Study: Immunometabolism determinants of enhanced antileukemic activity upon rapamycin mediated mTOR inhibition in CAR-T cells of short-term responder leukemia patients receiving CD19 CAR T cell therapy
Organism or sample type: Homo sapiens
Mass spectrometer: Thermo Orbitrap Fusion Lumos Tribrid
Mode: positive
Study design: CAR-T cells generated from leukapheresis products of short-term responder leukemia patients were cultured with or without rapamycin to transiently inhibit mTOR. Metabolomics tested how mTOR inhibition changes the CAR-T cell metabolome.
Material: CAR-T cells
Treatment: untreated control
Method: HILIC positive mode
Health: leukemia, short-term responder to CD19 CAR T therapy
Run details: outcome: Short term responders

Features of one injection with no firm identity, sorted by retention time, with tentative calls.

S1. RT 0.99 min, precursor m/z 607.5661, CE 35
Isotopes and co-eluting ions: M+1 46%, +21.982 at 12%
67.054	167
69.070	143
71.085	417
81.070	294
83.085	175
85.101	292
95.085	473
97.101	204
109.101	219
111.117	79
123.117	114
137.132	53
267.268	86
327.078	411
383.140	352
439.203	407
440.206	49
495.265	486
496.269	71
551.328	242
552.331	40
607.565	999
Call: Assigned ions: 109.101 C8H13+, 97.101 C7H13+, 95.085 C7H11+, 85.101 C6H13+, 81.070 C6H9+, 71.085 C5H11+. Composition C39H75O4+; not identified further.

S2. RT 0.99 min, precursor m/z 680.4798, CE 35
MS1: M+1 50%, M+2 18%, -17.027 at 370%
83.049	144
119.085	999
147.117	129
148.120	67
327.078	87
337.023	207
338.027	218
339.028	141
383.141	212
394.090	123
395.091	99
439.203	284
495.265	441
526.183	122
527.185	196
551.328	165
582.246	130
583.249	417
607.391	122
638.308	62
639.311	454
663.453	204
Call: Losses from the precursor: NH3 to 663.453. Tentatively Tris(2,4-di-tert-butylphenyl)phosphate, CC(C)(C)c1ccc(OP(=O)(Oc2ccc(C(C)(C)C)cc2C(C)(C)C)Oc2ccc(C(C)(C)C)cc2C(C)(C)C)c(C(C)(C)C)c1 (C42H63O4P, [M+NH4]+). Another ion of the same compound would help confirm this.

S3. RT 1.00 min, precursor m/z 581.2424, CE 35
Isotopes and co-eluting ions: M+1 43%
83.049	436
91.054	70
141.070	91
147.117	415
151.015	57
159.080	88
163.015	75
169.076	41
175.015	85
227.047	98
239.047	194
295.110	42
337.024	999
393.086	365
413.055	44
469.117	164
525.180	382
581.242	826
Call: Losses from the precursor: C4H8 to 525.180. By mass alone: 147.117 C11H15+, 141.070 C11H9+, 83.049 C5H7O+. No formula scored well. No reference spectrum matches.
